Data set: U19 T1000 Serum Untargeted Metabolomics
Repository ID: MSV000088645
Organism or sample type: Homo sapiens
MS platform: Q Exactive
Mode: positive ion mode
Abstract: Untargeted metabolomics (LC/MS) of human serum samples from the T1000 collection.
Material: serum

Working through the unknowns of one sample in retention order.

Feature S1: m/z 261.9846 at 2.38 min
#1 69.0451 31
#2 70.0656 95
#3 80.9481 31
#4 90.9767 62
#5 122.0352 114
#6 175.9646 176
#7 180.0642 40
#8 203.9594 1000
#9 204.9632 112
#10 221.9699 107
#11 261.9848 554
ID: Likely inorganic or metal-containing ion.

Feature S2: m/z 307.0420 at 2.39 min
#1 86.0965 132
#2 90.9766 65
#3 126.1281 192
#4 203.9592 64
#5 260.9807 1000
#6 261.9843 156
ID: Low-mass fragments fit 86.0965 C5H12N+.

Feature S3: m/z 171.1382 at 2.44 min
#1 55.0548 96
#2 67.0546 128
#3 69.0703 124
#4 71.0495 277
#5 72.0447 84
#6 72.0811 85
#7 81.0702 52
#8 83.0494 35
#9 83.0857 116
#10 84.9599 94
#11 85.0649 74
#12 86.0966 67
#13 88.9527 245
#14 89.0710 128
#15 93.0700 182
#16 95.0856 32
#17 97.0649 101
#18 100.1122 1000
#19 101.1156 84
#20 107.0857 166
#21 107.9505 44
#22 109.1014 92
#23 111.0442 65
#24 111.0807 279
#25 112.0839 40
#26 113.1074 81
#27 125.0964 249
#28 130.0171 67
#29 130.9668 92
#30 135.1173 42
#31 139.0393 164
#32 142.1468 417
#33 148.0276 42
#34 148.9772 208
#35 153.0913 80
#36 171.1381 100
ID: C10H19O2+; most likely C10H18O2 as [M+H]+. No structure assigned. Much of the strong signal is not assigned to this ion.

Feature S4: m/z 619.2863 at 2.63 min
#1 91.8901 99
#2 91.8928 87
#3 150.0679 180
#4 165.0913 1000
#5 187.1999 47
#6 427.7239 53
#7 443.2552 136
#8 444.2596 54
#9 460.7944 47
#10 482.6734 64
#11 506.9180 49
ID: Losses from the precursor: C6H8O6 to 443.2552. Low-mass fragments fit 165.0913 C10H13O2+.

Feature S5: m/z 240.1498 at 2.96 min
#1 58.0656 59 (C3H8N+)
#2 60.0812 117 (C3H10N+)
#3 79.9327 56
#4 81.0699 80 (C6H9+)
#5 108.0808 151 (C7H10N+)
#6 109.0650 79
#7 133.0762 298 (C8H9N2+)
#8 137.0602 100
#9 147.9957 56
#10 181.0495 155
#11 234.9622 70
#12 240.1496 1000 (precursor)
ID: [M+H]+ of C15H17N3, probably Ditolylguanidine, Cc1ccccc1N=C(N)Nc1ccccc1C. Class: Benzene and substituted derivatives.
Structure candidates for C15H17N3 [M+H]+, most likely first: Ditolylguanidine, Cc1ccccc1N=C(N)Nc1ccccc1C: 80%; 1,2-bis(3-methylphenyl)guanidine, Cc1cccc(N=C(N)Nc2cccc(C)c2)c1: 4%; other: 16%

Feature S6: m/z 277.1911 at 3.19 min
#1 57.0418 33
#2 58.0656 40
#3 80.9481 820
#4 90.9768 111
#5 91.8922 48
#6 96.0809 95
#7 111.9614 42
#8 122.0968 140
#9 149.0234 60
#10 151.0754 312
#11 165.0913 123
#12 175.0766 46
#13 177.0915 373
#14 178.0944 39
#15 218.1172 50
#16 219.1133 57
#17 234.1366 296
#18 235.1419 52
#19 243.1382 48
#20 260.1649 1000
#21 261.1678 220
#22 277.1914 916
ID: Losses from the precursor: NH3 to 260.1649. Low-mass fragments fit 165.0913 C10H13O2+, 122.0968 C8H12N+, 96.0809 C6H10N+.

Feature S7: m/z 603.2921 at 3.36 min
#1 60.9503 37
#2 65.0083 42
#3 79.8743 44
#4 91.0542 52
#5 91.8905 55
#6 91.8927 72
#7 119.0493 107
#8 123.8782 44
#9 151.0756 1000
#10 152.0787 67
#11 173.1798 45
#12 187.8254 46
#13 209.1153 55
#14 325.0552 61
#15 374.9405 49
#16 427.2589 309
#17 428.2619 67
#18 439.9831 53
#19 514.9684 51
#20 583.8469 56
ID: Losses from the precursor: C6H8O6 to 427.2589. Low-mass fragments fit 151.0756 C9H11O2+, 91.0542 C7H7+. Tentative formulas, best first: C31H43N2O10+ 0.15.

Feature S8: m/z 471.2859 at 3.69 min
#1 64.9779 117
#2 67.0722 41
#3 69.0704 174 (C5H9+)
#4 71.0990 43
#5 80.9482 94
#6 86.0967 152 (C5H12N+)
#7 90.9768 139
#8 91.8897 57
#9 91.8924 100
#10 109.1015 219 (C8H13+)
#11 126.1280 415 (C8H16N+)
#12 127.1121 470 (C8H15O+)
#13 128.1154 93
#14 143.1546 51 (C8H19N2+)
#15 166.0626 70
#16 181.0863 1000 (C10H13O3+)
#17 182.0903 104
#18 200.9532 106
#19 220.9346 64
#20 248.1522 62
#21 258.9327 52
#22 271.0680 66
#23 291.2076 271 (C17H27N2O2+)
#24 292.2102 82
#25 296.3136 61
#26 296.3303 56
#27 319.0638 55
#28 341.8701 52
#29 344.8620 52
#30 351.9245 50
#31 471.2861 208 (precursor)
ID: Tentative composition C27H39N2O5+.

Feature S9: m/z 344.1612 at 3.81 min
#1 58.0656 51 (C3H8N+)
#2 59.0735 45
#3 60.9067 43
#4 76.0009 45
#5 80.9481 78
#6 89.0599 69
#7 90.9767 117
#8 105.0339 61 (C7H5O+)
#9 133.0862 98
#10 144.9907 45
#11 163.0756 65 (C10H11O2+)
#12 183.8892 41
#13 201.0552 1000 (C12H9O3+)
#14 202.0587 150
#15 222.0680 45
ID: Tentative composition C18H22N3O4+.

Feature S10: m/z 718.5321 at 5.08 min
#1 55.0548 59 (C4H7+)
#2 57.0704 110 (C4H9+)
#3 59.0497 1000 (C3H7O+)
#4 71.9000 60
#5 78.1118 56
#6 88.9668 55
#7 89.0598 307 (C4H9O2+)
#8 91.8928 61
#9 101.0540 57
#10 103.0755 221 (C5H11O2+)
#11 107.9832 67
#12 131.1068 72 (C7H15O2+)
#13 133.0862 119 (C6H13O3+)
#14 145.1225 71 (C8H17O2+)
#15 159.1381 167 (C9H19O2+)
#16 195.0052 70
#17 284.7051 70
#18 296.2963 77 (C19H38NO+)
#19 346.3023 64
#20 434.4917 77
#21 473.7455 64
#22 644.9647 71
#23 654.5728 68
#24 699.4786 86
#25 701.1043 66
#26 715.6616 77
ID: Tentative composition C35H76NO13+.
Structure candidates for C35H72O13 [M+NH4]+, most likely first: CCCCCCCCCCCOCCOCCOCCOCCOCCOCCOCCOCCOCCOCCOCCOCCO: 6%; CCCCCCCOCCOCCOCCOCCOCCOCCOCCOCCOCCOCCOCCOCCOCCCC: 4%; CCCCCCCCCCOCCOCCOCCOCCOCCOCCOCCOCCOCCOCCOCCOCCOC: 4%; CCCCCCOCCOCCOCCOCCOCCOCCOCCOCCOCCOCCOCCOCCOCCCCC: 4%; other: 82%

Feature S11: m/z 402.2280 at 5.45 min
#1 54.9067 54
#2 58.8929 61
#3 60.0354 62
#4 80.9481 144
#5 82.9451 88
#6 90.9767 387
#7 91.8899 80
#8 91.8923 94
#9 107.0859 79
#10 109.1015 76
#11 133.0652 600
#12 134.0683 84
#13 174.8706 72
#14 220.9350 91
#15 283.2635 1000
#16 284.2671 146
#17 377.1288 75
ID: Low-mass fragments fit 109.1015 C8H13+, 107.0859 C8H11+.

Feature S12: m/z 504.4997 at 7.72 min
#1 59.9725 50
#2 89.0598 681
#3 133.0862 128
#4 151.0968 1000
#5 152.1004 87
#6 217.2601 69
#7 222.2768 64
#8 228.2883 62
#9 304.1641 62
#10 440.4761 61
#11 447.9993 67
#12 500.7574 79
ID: Low-mass fragments fit 151.0968 C6H15O4+, 133.0862 C6H13O3+, 89.0598 C4H9O2+.

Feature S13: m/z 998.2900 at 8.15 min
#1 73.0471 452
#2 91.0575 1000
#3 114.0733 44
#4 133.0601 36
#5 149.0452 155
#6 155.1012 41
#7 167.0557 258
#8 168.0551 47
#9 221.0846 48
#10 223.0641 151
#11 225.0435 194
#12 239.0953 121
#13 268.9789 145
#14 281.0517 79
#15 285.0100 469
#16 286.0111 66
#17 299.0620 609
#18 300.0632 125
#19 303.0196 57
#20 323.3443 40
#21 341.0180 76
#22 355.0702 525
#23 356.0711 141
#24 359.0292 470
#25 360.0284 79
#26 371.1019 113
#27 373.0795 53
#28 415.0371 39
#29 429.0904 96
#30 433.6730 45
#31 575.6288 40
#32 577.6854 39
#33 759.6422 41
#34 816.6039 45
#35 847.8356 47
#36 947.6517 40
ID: Likely siloxane background ion.

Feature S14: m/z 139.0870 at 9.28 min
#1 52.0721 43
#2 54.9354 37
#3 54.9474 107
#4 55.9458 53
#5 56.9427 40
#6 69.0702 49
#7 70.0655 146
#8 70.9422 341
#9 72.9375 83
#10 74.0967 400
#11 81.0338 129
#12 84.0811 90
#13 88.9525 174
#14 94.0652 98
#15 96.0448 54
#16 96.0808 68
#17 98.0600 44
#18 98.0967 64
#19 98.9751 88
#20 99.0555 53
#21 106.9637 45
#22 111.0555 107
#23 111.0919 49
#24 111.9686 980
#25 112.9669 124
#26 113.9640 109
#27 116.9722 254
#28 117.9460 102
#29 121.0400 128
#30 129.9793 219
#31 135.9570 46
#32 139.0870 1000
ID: Tentative composition C7H11N2O+. The call may need more than this one scan.
